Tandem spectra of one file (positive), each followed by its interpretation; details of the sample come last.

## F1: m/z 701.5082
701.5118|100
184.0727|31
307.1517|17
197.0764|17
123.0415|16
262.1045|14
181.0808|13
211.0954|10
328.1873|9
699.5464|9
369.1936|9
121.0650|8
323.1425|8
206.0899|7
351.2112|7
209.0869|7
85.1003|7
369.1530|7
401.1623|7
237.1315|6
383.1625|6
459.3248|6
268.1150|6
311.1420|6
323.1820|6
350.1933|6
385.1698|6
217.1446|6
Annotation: Small ions: 121.0650 C8H9O+, 85.1003 C6H13+. Retention time: 627 s.

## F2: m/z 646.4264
646.4259|100 "C35H61NNaO8+ (precursor)"
586.4034|30 "C33H57NNaO6+"
280.1517|27
474.2776|15 "C25H41NNaO6+"
234.1474|10 "C14H20NO2+"
587.4051|10
262.1407|9
534.2992|7 "C27H45NNaO8+"
216.1367|5
244.1315|5
414.2569|4
644.4097|4
281.1536|4
526.3892|4 "C33H52NO4+"
218.1539|3 "C14H20NO+"
298.1641|3 "C15H24NO5+"
475.2807|3
535.3010|3
305.1695|2 "C16H26NaO4+"
588.4149|2
235.1375|2
362.1545|2 "C17H25NNaO6+"
527.3870|2 "C28H56NaO7+"
584.3901|2
217.1231|2 "C14H17O2+"
245.1363|2
278.1377|2 "C15H20NO4+"
263.1432|2
Annotation: Ion formula probably C35H61NNaO8+. Retention time: 576 s.

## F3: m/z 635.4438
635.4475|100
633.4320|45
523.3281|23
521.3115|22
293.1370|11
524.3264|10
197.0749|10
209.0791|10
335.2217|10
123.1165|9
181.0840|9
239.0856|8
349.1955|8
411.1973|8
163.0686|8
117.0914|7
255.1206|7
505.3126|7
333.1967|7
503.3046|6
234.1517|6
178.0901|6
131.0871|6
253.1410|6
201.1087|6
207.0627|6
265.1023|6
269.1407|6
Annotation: Small ions: 123.1165 C9H15+, 117.0914 C6H13O2+. Retention time: 618 s.

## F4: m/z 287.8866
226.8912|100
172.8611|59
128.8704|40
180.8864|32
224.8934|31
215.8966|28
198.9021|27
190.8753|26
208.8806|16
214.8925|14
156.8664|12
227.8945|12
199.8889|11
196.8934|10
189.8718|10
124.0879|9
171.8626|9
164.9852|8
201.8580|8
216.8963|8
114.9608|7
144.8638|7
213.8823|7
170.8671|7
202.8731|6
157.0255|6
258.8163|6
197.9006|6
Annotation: Reads as inorganic or metal-containing ion. This scan alone may not settle the call. Retention time: 803 s.

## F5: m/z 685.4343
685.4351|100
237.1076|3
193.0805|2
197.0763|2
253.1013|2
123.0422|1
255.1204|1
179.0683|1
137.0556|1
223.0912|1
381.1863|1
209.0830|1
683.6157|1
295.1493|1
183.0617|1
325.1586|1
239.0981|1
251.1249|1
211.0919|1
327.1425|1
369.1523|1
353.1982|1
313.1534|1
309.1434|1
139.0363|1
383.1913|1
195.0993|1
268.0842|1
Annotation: Ion formula probably C42H63NaO4P+. Another ion of the same compound would help confirm this. Retention time: 766 s.

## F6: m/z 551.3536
185.0802|100 "C9H13O4+"
551.3522|65 "C29H52NaO8+ (precursor)"
167.0697|29 "C9H11O3+"
139.0751|24 "C8H11O2+"
439.2288|19 "C21H36NaO8+"
491.3309|19 "C27H48NaO6+"
379.2043|17
186.0825|12
121.0654|10 "C8H9O+"
183.0626|10 "C7H12NaO4+"
549.3311|9
437.2073|7
492.3363|7
380.2153|5
95.0887|5
123.0449|4
305.1757|4
155.0044|4
293.1707|4
251.1218|3
203.0878|3
377.1943|3
163.0741|3
181.0903|3
217.1287|3
489.3219|3
207.0596|3
235.1304|3
Annotation: Likely formula C29H52O8 ([M+Na]+, ion C29H52NaO8+). Retention time: 562 s.

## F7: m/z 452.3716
136.1127|100 "C9H14N+"
168.1001|36 "C9H14NO2+"
164.1062|33 "C10H14NO+"
150.0938|31
228.1186|30
137.0927|29
155.1049|24 "C9H15O2+"
182.1161|22 "C10H16NO2+"
205.0802|15
210.1005|15
95.0855|14 "C7H11+"
109.0960|13
200.1304|12
107.0875|11
119.0838|10 "C9H11+"
124.0876|10
209.0789|9 "C11H13O4+"
165.0504|9
86.0976|9
223.0978|9
165.1153|8
94.0649|7 "C6H8N+"
251.1185|7
183.1295|7
151.1447|7
123.1151|7 "C9H15+"
294.1275|7
152.0493|6
Annotation: Ion formula probably C27H50NO4+. Retention time: 580 s.

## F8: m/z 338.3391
256.2617|100 "C16H34NO+"
109.0673|13
224.1268|11
151.1127|10
338.3376|8 "C22H44NO+ (precursor)"
252.1813|6
134.0931|6
200.1976|6
190.1652|5
88.0768|5
123.1188|5
167.1188|5
137.0569|5
111.0091|5
249.0954|5
111.0766|4
133.1037|4
191.1804|4
Annotation: Ion formula probably C22H44NO+. Retention time: 576 s.
Structure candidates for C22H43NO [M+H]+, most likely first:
29% N-cyclohexylhexadecanamide, CCCCCCCCCCCCCCCC(=O)NC1CCCCC1
71% something else

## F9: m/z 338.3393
256.2605|100 "C16H34NO+"
109.1010|12 "C8H13+"
338.3357|12
257.2676|11
102.0906|9 "C5H12NO+"
187.1511|7
134.0898|6
280.1667|6
223.0134|6
292.3028|5
163.0749|5
119.0822|5
210.1222|5
107.0871|5
164.0773|5
224.1225|5
193.0864|5
267.1136|5
97.0655|5 "C6H9O+"
229.1258|4
249.1436|4
293.1673|4
Annotation: Ion formula probably C22H44NO+. Retention time: 574 s.
Structure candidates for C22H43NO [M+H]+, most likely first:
19% N-cyclohexylhexadecanamide, CCCCCCCCCCCCCCCC(=O)NC1CCCCC1
81% something else

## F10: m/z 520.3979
250.1425|100 "C14H20NO3+"
278.1385|28 "C15H20NO4+"
191.1061|25 "C12H15O2+"
520.3994|22 "C31H54NO5+ (precursor)"
296.1477|17 "C15H22NO5+"
232.1324|15 "C14H18NO2+"
251.1457|12
149.0963|11 "C10H13O+"
190.1213|10 "C12H16NO+"
408.2705|10 "C23H38NO5+"
208.1330|7 "C12H18NO2+"
209.1156|6 "C12H17O3+"
163.1087|6
181.1188|5
279.1389|4
121.1021|4
297.1518|4
192.1115|4
173.0966|3
252.1463|3
237.1100|3
409.2700|3
131.0834|2
208.0612|2
236.1333|2
177.0901|2
210.1239|2
362.2669|2
Annotation: Ion formula probably C31H54NO5+. This scan alone may not settle the call. Retention time: 606 s.

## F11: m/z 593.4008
593.4016|100 "C32H58NaO8+ (precursor)"
213.0753|55 "C10H13O5+"
591.3833|32
481.2753|21 "C24H42NaO8+"
214.0766|16
195.0663|13
533.3854|11 "C32H53O6+"
167.0692|10 "C9H11O3+"
421.2537|9 "C22H38NaO6+"
193.0834|7 "C9H14NaO3+"
305.1720|7
149.0601|6 "C9H9O2+"
479.2712|5
534.3868|5
211.0973|5 "C11H15O4+"
123.0412|4 "C5H8NaO2+"
193.0488|4 "C10H9O4+"
287.1466|4
107.0508|4
310.3060|4
482.2899|4
123.0753|4
532.3726|4
179.1075|4
307.1130|4 "C14H20NaO6+"
181.0806|3
91.0535|3 "C7H7+"
355.1891|3
Annotation: Likely formula C32H58O8 ([M+Na]+, ion C32H58NaO8+). This scan alone may not settle the call. Retention time: 602 s.
Structure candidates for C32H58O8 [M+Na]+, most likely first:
41% tris(2-ethylhexyl) 2-acetyloxypropane-1,2,3-tricarboxylate, CCCCC(CC)COC(=O)CC(CC(=O)OCC(CC)CCCC)(OC(C)=O)C(=O)OCC(CC)CCCC
5% CC(=O)OC(CC(=O)OCCCCCC(C)C)(CC(=O)OCCCCCC(C)C)C(=O)OCCCCCC(C)C
54% something else

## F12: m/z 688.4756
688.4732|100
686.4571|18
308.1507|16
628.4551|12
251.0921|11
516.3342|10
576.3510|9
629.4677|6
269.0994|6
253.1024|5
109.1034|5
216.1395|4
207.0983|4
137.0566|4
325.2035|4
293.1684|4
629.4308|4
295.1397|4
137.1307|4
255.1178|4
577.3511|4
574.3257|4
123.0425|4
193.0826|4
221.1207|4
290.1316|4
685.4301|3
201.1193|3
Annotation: Precursor loses C2H4O2 to 628.4551. Retention time: 606 s.

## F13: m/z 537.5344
282.2782|100 "C18H36NO+"
283.2807|35
299.3035|22 "C18H39N2O+"
251.1243|10
205.0842|9
235.1334|8
300.3184|8
179.0647|8
254.2559|7
125.1294|7
125.0846|7
123.0383|7
277.1426|6
209.0776|6
181.0867|6
195.0983|6
237.1099|5
192.0742|5
299.3345|5
249.1736|5
281.3018|5
309.1350|5
335.1884|5
198.0894|5
480.4664|5
534.3303|5
138.0645|4
449.3179|4
Annotation: Likely formula C34H68N2O2 ([M+H]+, ion C34H69N2O2+). Retention time: 630 s.
Structure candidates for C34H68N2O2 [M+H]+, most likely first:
39% N-[2-(hexadecanoylamino)ethyl]hexadecanamide, CCCCCCCCCCCCCCCC(=O)NCCNC(=O)CCCCCCCCCCCCCCC
4% 2-hexyl-N-[2-(2-hexyldecanoylamino)ethyl]decanamide, CCCCCCCCC(CCCCCC)C(=O)NCCNC(=O)C(CCCCCC)CCCCCCCC
57% something else

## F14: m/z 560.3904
560.3920|100 "C31H55NNaO6+ (precursor)"
177.0882|98 "C9H14NaO2+"
193.1186|55 "C10H18NaO2+"
448.2680|48 "C23H39NNaO6+"
236.1277|17 "C13H18NO3+"
309.2034|15
197.0776|14 "C8H14NaO4+"
336.1387|14 "C15H23NNaO6+"
449.2700|14
181.1228|13 "C11H17O2+"
281.1715|10
276.1188|9 "C13H19NNaO4+"
558.3793|7
193.0836|6 "C9H14NaO3+"
179.0672|6 "C8H12NaO3+"
388.2407|6
500.3698|5 "C29H51NNaO4+"
251.0877|5 "C11H16NaO5+"
194.1204|5
237.1377|4
334.1172|4
282.1758|4
293.1387|4
337.2279|4
161.1338|4
207.1360|3
311.2180|3
313.1669|3
Annotation: Likely formula C31H55NO6 ([M+Na]+, ion C31H55NNaO6+). This scan alone may not settle the call. Retention time: 570 s.

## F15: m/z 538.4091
236.1283|100 "C13H18NO3+"
181.1203|72 "C11H17O2+"
208.1299|41
234.1133|27 "C13H16NO3+"
182.1284|17
123.0841|17
209.0778|14
133.1004|12 "C10H13+"
193.0840|12 "C11H13O3+"
99.0778|11
254.1309|11 "C17H18O2+•"
295.1420|11 "C15H21NO5+•"
206.1222|10
181.0847|10 "C10H13O3+"
123.1232|9
209.1378|9 "C9H21O5+"
194.0859|9
240.1146|9
261.1468|9 "C16H21O3+"
237.1069|9
183.0673|9
235.1246|8
150.1292|8
180.1131|8
265.1405|8 "C15H21O4+"
309.1697|8 "C17H25O5+"
253.1154|8
207.0957|8
Annotation: Ion formula probably C31H56NO6+. This scan alone may not settle the call. Retention time: 573 s.

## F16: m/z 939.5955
939.5961|100 "C56H84NaO10+ (precursor)"
527.2996|6
694.3719|5 "C40H54O10+•"
750.4453|5 "C46H63NaO7+•"
528.3024|4
693.3559|4
471.2527|4
639.2875|4 "C37H44NaO8+"
676.3586|4
416.1665|4
472.2512|4
324.2587|3
749.4171|3 "C42H62NaO10+"
936.6635|3
639.3239|3 "C38H48NaO7+"
638.3062|3
529.3141|3
935.6483|3
637.2985|3
99.0798|3 "C6H11O+"
593.4155|2
806.4885|2
415.1783|2
497.2316|2
675.3375|2
733.4302|2
Annotation: Ion formula probably C56H84NaO10+. The call may need more than this one scan. Retention time: 599 s.
Structure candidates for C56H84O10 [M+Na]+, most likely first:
20% CC(C)(C)c1cc(CCC(=O)OCC(CO)(COC(=O)CCc2cc(C(C)(C)C)c(O)c(C(C)(C)C)c2)COC(=O)CCc2cc(C(C)(C)C)c(O)c(C(C)(C)C)c2)cc(C(C)(C)C)c1O
3% COCC(COC(=O)CCc1cc(C(C)C)c(O)c(C(C)(C)C)c1)(COC(=O)CCc1cc(C(C)(C)C)c(O)c(C(C)(C)C)c1)COC(=O)CCc1cc(C(C)(C)C)c(O)c(C(C)(C)C)c1
77% something else

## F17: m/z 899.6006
899.6005|100 "C56H83O9+ (precursor)"
219.1735|75 "C15H23O+"
220.1760|11
253.1466|4
340.1749|4
123.1218|4
325.1097|4
409.1451|3 "C20H25O9+"
681.4318|3 "C41H61O8+"
328.1387|3
369.1091|3
329.1513|3
514.5119|3
311.1262|3
645.1803|3
161.1372|3
776.6690|2
Annotation: Ion formula probably C56H83O9+. Retention time: 601 s.
Structure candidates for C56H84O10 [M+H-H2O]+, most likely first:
32% CC(C)(C)c1cc(CCC(=O)OCC(CO)(COC(=O)CCc2cc(C(C)(C)C)c(O)c(C(C)(C)C)c2)COC(=O)CCc2cc(C(C)(C)C)c(O)c(C(C)(C)C)c2)cc(C(C)(C)C)c1O
68% something else

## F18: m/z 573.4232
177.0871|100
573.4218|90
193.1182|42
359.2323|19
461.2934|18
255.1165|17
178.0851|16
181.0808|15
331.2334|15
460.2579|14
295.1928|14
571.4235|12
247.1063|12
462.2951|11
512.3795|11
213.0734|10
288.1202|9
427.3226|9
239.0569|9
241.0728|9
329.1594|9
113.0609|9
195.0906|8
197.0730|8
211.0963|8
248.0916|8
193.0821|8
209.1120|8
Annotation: Ranked ion formulas (unconfirmed): C34H57N2O5+ (77% of fragment height). Retention time: 589 s.

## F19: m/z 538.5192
264.2668|100 "C18H34N+"
282.2730|20
252.2639|13
265.2664|10
263.1327|8
293.1670|8
193.0832|6
205.1255|5
283.2758|5
237.1122|5
238.1122|5
138.0674|5
279.1193|5
122.0656|4
123.0464|4
137.0590|4 "C8H9O2+"
267.1198|4
223.0932|4
329.1663|4
251.1212|4
377.2232|4
121.0644|4
325.1247|3
454.7765|3
277.1617|3
279.1498|3
285.0725|3
181.0807|3
Annotation: Tentatively the lipid Cer 34:1;O2 (C34H67NO3, [M+H]+). Retention time: 749 s.

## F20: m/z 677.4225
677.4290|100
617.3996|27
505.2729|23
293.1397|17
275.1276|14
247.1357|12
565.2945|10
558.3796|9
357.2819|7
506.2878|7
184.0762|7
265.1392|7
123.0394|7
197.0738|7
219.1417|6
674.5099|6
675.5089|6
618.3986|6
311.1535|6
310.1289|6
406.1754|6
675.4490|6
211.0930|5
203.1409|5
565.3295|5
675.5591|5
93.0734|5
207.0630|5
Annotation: Precursor loses C2H4O2 to 617.3996. Retention time: 562 s.

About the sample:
MS platform: Orbitrap Fusion
This injection: run type: blank
Title: UC Severity Multiomics MSV000082094
MassIVE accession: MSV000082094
